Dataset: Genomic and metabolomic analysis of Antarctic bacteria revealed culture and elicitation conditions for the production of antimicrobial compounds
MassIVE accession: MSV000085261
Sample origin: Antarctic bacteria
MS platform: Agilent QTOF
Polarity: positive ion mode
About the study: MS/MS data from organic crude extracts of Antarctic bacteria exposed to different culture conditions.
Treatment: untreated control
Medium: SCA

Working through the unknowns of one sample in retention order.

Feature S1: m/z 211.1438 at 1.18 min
57.0673 = 20
58.0641 = 12 "C3H8N+"
68.0490 = 6 "C4H6N+"
70.0657 = 100 "C4H8N+"
71.0677 = 4
71.9567 = 3
72.0417 = 6
82.0588 = 17
84.0776 = 8
87.0989 = 12
94.0642 = 31 "C6H8N+"
97.0116 = 14
98.0581 = 11 "C5H8NO+"
99.0591 = 12
100.0728 = 16
114.0870 = 8
126.0448 = 28
137.0722 = 8
142.0719 = 8
153.0710 = 28
154.0731 = 14
181.0857 = 13
Which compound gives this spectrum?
Ion C11H19N2O2+, likely [M+H]+ of C11H18N2O2; structure open. Likely class: Carboxylic acids and derivatives.
Chance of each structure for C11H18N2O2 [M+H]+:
  Cyclo(proline-leucine), CC(C)CC1NC(=O)C2CCCN2C1=O (43%)
  other (57%)

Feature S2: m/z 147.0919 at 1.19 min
51.0217 = 10 "C4H3+ loss of C5H8N2"
55.0439 = 7
55.0540 = 10 "C4H7+ loss of C5H4N2"
58.0648 = 11 "C3H8N+ loss of C6H3N"
59.0704 = 13
65.0367 = 12 "C5H5+ loss of C4H6N2"
66.0441 = 6
75.0239 = 8
77.0382 = 44 "C6H5+ phenyl"
78.0439 = 6
79.0547 = 10 "C6H7+ loss of C3H4N2"
80.0490 = 12 "C5H6N+ loss of C4H5N"
91.0531 = 27 "C7H7+ loss of C2H4N2"
92.0451 = 10
92.0581 = 7
94.0739 = 10
104.0491 = 12 "C7H6N+ loss of C2H5N"
105.0554 = 9
120.0769 = 6
131.0602 = 100 "C8H7N2+ loss of CH4"
132.0643 = 43
133.9847 = 6
Identity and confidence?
Likely Dimethylbenzimidazole, Cc1cc2nc[nH]c2cc1C (C9H10N2, [M+H]+). Likely class: Benzimidazoles.
Chance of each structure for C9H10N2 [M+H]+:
  Dimethylbenzimidazole, Cc1cc2nc[nH]c2cc1C (79%)
  other (21%)

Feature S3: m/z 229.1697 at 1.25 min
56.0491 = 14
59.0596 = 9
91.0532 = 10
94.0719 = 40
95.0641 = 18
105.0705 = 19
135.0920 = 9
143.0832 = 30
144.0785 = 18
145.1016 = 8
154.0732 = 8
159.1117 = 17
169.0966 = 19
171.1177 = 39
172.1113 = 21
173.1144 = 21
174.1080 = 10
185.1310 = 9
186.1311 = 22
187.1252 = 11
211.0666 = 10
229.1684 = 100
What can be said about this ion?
By mass alone: 59.0596 C2H7N2+, 56.0491 C3H6N+. No confident formula. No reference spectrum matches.

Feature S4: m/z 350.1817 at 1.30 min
69.0328 = 18 "C4H5O+"
69.0683 = 14 "C5H9+"
81.0687 = 8 "C6H9+"
85.0742 = 13 "C4H9N2+"
86.0040 = 11
93.9737 = 10
94.0638 = 9 "C6H8N+"
95.0589 = 15 "C5H7N2+"
98.0977 = 8 "C6H12N+"
112.0739 = 24
113.0736 = 25
120.0835 = 14
125.0955 = 18 "C8H13O+"
130.0709 = 8
136.0601 = 100
137.0621 = 35
140.0928 = 10 "C5H10N5+"
148.0634 = 79
200.1295 = 8
232.0645 = 11
248.1783 = 10
272.1223 = 10
What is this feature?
Ion C16H24N5O4+, likely [M+H]+ of C16H23N5O4; structure open. This scan alone may not settle the call.

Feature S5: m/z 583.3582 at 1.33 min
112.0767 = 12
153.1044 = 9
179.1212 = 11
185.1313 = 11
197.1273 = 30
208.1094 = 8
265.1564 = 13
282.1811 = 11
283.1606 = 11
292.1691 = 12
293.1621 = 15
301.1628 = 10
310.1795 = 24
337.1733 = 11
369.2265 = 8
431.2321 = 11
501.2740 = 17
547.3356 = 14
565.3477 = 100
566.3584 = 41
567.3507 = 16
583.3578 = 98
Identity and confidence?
Precursor loses H2O to 565.3477, 2 H2O to 547.3356. By mass alone: 112.0767 C6H10NO+. No confident formula. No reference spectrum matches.

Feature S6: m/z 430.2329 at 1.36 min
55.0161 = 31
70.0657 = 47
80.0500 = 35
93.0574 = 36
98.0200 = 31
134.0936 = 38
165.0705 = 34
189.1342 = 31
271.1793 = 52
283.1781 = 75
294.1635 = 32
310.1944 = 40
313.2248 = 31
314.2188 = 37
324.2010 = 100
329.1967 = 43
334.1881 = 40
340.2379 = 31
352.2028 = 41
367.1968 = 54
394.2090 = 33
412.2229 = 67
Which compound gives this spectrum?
Precursor loses H2O to 412.2229. Candidate ion formulas, none certain: C23H32N3O5+ (score 0.65, explains 96%). Top candidate: [M+H]+ of C23H31N3O5. Assuming C23H32N3O5+: peaks explained: 412.2229 C23H30N3O4+, 394.2090 C23H28N3O3+, 367.1968 C22H27N2O3+, 352.2028 C21H26N3O2+, 340.2379 C21H30N3O+, 334.1881 C21H24N3O+, 313.2248 C20H29N2O+, 283.1781 C18H23N2O+, 271.1793 C17H23N2O+, 165.0705 C13H9+, 80.0500 C5H6N+, 70.0657 C4H8N+. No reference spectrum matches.

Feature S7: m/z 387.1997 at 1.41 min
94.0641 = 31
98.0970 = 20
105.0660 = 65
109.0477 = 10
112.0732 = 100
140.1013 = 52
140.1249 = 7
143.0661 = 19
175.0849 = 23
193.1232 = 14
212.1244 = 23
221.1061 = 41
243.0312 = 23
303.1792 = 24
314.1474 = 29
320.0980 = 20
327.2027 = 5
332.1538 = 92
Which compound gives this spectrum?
By mass alone: 109.0477 C3H9O4+, 98.0970 C6H12N+. No confident formula. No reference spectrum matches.

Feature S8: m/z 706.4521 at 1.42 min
98.0970 = 6 "C6H12N+"
398.3381 = 1 "C27H44NO+"
474.2845 = 1 "C27H40NO6+"
560.4040 = 1 "C37H54NO3+"
703.6107 = 1
703.6508 = 1
706.4543 = 100 "C39H64NO10+ precursor"
What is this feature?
Ion formula probably C39H64NO10+. This scan alone may not settle the call.
Chance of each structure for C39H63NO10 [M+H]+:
  beta-Chaconine, CC1CCC2C(C)C3C(CC4C5CC=C6CC(OC7OC(CO)C(O)C(O)C7OC7OC(C)C(O)C(O)C7O)CCC6(C)C5CCC43C)N2C1 (26%)
  beta2-Chaconine, CC1CCC2C(C)C3C(CC4C5CC=C6CC(OC7OC(CO)C(OC8OC(C)C(O)C(O)C8O)C(O)C7O)CCC6(C)C5CCC43C)N2C1 (9%)
  other (65%)

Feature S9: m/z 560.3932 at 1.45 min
98.0978 = 1
130.0759 = 1
176.1437 = 1 "C12H18N+"
539.1492 = 1
539.3160 = 1
560.3957 = 100 "C33H54NO6+ precursor"
Which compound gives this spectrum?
Ion formula probably C33H54NO6+. This scan alone may not settle the call.
Chance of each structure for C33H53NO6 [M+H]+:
  gamma-Chaconine, CC1CCC2C(C)C3C(CC4C5CC=C6CC(OC7OC(CO)C(O)C(O)C7O)CCC6(C)C5CCC43C)N2C1 (13%)
  other (87%)

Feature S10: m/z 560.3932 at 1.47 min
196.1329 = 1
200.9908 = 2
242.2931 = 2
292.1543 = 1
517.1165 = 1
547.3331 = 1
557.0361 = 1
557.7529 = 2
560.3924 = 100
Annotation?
The ion is C33H54NO6+. This scan alone may not settle the call.

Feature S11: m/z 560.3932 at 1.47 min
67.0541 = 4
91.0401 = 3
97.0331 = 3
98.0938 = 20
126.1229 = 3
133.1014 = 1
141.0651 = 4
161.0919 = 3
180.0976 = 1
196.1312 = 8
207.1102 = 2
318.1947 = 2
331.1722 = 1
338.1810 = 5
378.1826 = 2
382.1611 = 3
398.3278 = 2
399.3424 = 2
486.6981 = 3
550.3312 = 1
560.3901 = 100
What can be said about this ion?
Ion formula probably C33H54NO6+.

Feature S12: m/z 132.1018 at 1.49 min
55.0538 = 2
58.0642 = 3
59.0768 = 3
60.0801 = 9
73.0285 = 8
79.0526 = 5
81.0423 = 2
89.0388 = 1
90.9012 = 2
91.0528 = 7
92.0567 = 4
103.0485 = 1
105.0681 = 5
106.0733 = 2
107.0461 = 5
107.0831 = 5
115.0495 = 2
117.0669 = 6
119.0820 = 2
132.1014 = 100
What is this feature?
The ion is C6H14NO2+. This scan alone may not settle the call.

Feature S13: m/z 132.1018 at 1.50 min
51.0216 = 9 "C4H3+ loss of C2H11NO2"
53.0382 = 4 "C4H5+ loss of C2H9NO2"
58.0650 = 100 "C3H8N+ loss of C3H6O2"
59.0712 = 10
61.0076 = 3
63.0226 = 4 "C5H3+ loss of CH11NO2"
64.0282 = 4
65.0379 = 11 "C5H5+ loss of CH9NO2"
68.0472 = 3
77.0386 = 4
91.0542 = 21
92.0569 = 7
92.9807 = 5
104.0509 = 5
Best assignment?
The ion is C6H14NO2+. This scan alone may not settle the call.
Chance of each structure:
  (2-hydroxy-3-oxopropyl)-trimethylazanium, C[N+](C)(C)CC(O)C=O as [M]+ (17%)
  Beta-alanine betaine, C[N+](C)(C)CCC(=O)[O-] as [M+H]+ (13%)
  other (70%)

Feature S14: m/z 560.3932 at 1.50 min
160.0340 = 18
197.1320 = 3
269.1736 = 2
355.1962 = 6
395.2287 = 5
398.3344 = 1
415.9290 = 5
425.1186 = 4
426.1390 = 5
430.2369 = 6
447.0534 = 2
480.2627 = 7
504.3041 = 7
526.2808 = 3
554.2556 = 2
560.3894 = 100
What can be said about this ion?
Ion formula probably C33H54NO6+. This scan alone may not settle the call.

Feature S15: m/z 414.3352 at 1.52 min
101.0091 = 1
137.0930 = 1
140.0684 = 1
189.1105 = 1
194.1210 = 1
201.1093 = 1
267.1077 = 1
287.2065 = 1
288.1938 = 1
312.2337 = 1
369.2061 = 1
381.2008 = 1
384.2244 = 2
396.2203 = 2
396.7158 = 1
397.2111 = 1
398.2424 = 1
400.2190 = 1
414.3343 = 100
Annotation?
The ion is C27H44NO2+. This scan alone may not settle the call.
